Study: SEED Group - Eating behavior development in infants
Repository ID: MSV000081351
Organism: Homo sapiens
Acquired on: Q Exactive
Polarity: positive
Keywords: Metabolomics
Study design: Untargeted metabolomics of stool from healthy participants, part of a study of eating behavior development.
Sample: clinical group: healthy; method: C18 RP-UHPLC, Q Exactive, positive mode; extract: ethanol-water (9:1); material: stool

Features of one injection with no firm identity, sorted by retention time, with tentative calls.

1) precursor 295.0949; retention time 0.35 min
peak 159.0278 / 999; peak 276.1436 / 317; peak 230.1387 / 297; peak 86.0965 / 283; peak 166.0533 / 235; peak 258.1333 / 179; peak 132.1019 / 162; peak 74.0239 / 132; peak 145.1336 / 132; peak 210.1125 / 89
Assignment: Neutral losses: C5H7NO3 to 166.0533. By mass alone: 145.1336 C7H17N2O+, 132.1019 C6H14NO2+, 86.0965 C5H12N+, 74.0239 C2H4NO2+. Possible markers: 86.0965 (leucine or isoleucine immonium). No confident formula. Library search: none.

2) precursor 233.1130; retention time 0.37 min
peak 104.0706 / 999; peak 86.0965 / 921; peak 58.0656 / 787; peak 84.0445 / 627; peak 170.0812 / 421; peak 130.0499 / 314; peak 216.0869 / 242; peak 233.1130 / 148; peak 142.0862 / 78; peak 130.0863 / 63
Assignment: Likely gamma-Glutamyl-2-aminobutyric acid, CCC(NC(=O)CCC(N)C(=O)O)C(=O)O (C9H16N2O5, [M+H]+).
Chance of each structure for C9H16N2O5 [M+H]+: 79% gamma-Glutamyl-2-aminobutyric acid, CCC(NC(=O)CCC(N)C(=O)O)C(=O)O; 21% not listed
Annotated peaks: 58.0656 = C3H8N+; 84.0445 = C4H6NO+; 86.0965 = C5H12N+; 104.0706 = C4H10NO2+; 130.0499 = C5H8NO3+; 130.0863 = C6H12NO2+; 142.0862 = C7H12NO2+ (loss of C2H5NO3); 170.0812 = C8H12NO3+ (loss of CH5NO2); 216.0869 = C9H14NO5+ (loss of NH3); 233.1130 = precursor

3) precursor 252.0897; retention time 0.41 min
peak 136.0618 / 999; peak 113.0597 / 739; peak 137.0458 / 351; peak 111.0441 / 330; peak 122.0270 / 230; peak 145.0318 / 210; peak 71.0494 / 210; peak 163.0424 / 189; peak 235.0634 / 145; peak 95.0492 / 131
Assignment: Neutral losses: NH3 to 235.0634. By mass alone: 137.0458 C5H5N4O+, 136.0618 C5H6N5+, 113.0597 C6H9O2+, 95.0492 C6H7O+, 71.0494 C4H7O+. Possible markers: 136.0618 (protonated adenine). No confident formula. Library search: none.

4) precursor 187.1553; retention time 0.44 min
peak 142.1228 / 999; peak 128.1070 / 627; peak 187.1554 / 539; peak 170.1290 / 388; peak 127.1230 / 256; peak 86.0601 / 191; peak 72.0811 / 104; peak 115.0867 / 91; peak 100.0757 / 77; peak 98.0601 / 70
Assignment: Ion C8H19N4O+, likely [M+H]+ of C8H18N4O; structure open.
Chance of each structure for C8H18N4O [M+H]+: 36% C3:0 Agmatine, CCC(=O)NCCCCNC(=N)N; 12% CC(=O)CNCCCCNC(=N)N; 4% CCC(=O)NC(=N)NCCCCN (in silico); 48% not listed
Annotated peaks: 72.0811 = C4H10N+; 86.0601 = C4H8NO+; 98.0601 = C5H8NO+ (loss of C3H11N3); 100.0757 = C5H10NO+ (loss of C3H9N3); 115.0867 = C5H11N2O+ (loss of C3H8N2); 127.1230 = C7H15N2+ (loss of CH4N2O); 128.1070 = C7H14NO+ (loss of CH5N3); 170.1290 = C8H16N3O+ (loss of NH3); 187.1554 = precursor

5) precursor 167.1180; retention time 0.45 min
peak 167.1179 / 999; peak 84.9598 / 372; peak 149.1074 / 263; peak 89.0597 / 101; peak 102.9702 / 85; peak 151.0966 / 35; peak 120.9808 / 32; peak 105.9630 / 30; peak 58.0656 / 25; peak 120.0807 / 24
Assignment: Ion C9H15N2O+, likely [M+H]+ of C9H14N2O; structure open.

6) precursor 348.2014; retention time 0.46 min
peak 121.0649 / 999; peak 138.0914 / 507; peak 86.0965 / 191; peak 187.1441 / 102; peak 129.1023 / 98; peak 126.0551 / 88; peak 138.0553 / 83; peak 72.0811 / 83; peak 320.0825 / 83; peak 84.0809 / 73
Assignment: Best ion formula, uncertain: C16H30NO7+. The call may need more than this one scan.
Annotated peaks: 121.0649 = C8H9O+

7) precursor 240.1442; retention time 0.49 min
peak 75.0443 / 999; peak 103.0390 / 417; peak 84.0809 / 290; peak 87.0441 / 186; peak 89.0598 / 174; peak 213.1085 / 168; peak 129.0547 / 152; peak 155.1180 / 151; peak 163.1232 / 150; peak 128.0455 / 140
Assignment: Best ion formula, uncertain: C9H22NO6+. This ion alone may not settle the call.
Annotated peaks: 75.0443 = C3H7O2+; 84.0809 = C5H10N+; 87.0441 = C4H7O2+; 89.0598 = C4H9O2+; 103.0390 = C4H7O3+; 129.0547 = C6H9O3+

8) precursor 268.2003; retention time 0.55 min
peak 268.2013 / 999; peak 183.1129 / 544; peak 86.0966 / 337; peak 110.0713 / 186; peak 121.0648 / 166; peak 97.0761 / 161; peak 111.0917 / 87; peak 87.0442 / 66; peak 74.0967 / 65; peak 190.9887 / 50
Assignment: Best ion formula, uncertain: C14H26N3O2+. This scan alone may not settle the call.
Annotated peaks: 74.0967 = C4H12N+; 86.0966 = C5H12N+; 87.0442 = C4H7O2+; 97.0761 = C5H9N2+; 110.0713 = C5H8N3+; 111.0917 = C6H11N2+; 121.0648 = C8H9O+; 183.1129 = C9H15N2O2+ (loss of C5H11N); 268.2013 = precursor

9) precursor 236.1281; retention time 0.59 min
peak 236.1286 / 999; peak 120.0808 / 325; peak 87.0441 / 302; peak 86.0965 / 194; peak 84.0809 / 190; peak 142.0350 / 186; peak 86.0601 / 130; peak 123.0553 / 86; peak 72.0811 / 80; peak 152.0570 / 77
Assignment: Best ion formula, uncertain: C13H18NO3+.
Annotated peaks: 72.0811 = C4H10N+; 84.0809 = C5H10N+; 86.0601 = C4H8NO+; 86.0965 = C5H12N+; 87.0441 = C4H7O2+; 120.0808 = C8H10N+; 236.1286 = precursor

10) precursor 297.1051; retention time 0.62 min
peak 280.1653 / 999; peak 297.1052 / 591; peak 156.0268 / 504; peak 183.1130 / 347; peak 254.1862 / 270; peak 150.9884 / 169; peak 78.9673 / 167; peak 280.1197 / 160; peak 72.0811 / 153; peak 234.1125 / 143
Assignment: Best ion formula, uncertain: C11H18N2NaO6+. This ion alone may not settle the call.
Annotated peaks: 72.0811 = C4H10N+; 150.9884 = C4H2NNaO4+•; 156.0268 = C4H7NNaO4+; 183.1130 = C9H15N2O2+; 297.1052 = precursor

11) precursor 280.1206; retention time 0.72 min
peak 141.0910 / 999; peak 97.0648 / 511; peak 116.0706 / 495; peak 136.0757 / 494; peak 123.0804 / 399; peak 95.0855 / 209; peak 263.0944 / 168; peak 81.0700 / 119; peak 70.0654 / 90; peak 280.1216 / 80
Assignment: Best ion formula, uncertain: C11H22NO5S+.
Annotated peaks: 70.0654 = C4H8N+; 81.0700 = C6H9+; 95.0855 = C7H11+; 97.0648 = C6H9O+; 116.0706 = C5H10NO2+; 123.0804 = C8H11O+; 136.0757 = C8H10NO+; 141.0910 = C8H13O2+; 263.0944 = C11H19O5S+ (loss of NH3); 280.1216 = precursor

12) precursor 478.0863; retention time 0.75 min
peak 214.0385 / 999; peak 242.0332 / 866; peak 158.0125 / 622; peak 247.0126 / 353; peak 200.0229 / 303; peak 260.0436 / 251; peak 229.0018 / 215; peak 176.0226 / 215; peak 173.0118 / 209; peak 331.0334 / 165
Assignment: No confident formula. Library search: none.

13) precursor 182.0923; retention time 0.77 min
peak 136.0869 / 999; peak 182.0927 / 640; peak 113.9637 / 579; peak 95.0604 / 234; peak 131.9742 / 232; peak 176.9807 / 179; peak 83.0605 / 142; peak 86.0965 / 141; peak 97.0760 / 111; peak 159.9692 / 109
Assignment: Best ion formula, uncertain: C8H12N3O2+.
Annotated peaks: 83.0605 = C4H7N2+ (loss of C4H5NO2); 86.0965 = C5H12N+ (loss of C3N2O2); 95.0604 = C5H7N2+ (loss of C3H5NO2); 97.0760 = C5H9N2+ (loss of C3H3NO2); 136.0869 = C7H10N3+ (loss of CH2O2); 182.0927 = precursor

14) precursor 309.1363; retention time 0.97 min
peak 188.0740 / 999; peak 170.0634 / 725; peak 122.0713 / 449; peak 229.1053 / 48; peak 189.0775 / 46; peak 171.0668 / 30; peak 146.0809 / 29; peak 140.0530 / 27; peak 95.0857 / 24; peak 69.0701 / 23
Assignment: Likely Cc1ncc(C[n+]2c(CCO)sc(CCO)c2C)c(N)n1 (C14H21N4O2S, [M]+).
Chance of each structure for C14H21N4O2S [M]+: 70% Cc1ncc(C[n+]2c(CCO)sc(CCO)c2C)c(N)n1; 30% not listed
Annotated peaks: 122.0713 = C6H8N3+ (piece *Cc1cnc(C)nc1N); 170.0634 = C8H12NOS+; 188.0740 = C8H14NO2S+

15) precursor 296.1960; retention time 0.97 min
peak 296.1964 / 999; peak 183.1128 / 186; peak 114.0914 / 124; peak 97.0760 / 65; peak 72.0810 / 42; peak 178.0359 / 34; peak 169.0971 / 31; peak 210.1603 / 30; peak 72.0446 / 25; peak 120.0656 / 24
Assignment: Ion C15H26N3O3+, likely [M+H]+ of C15H25N3O3; structure open. This scan alone may not settle the call.
Annotated peaks: 72.0446 = C3H6NO+; 72.0810 = C4H10N+; 97.0760 = C5H9N2+; 114.0914 = C6H12NO+; 120.0656 = C4H10NO3+; 169.0971 = C8H13N2O2+; 183.1128 = C9H15N2O2+; 210.1603 = C11H20N3O+ (loss of C4H6O2); 296.1964 = precursor
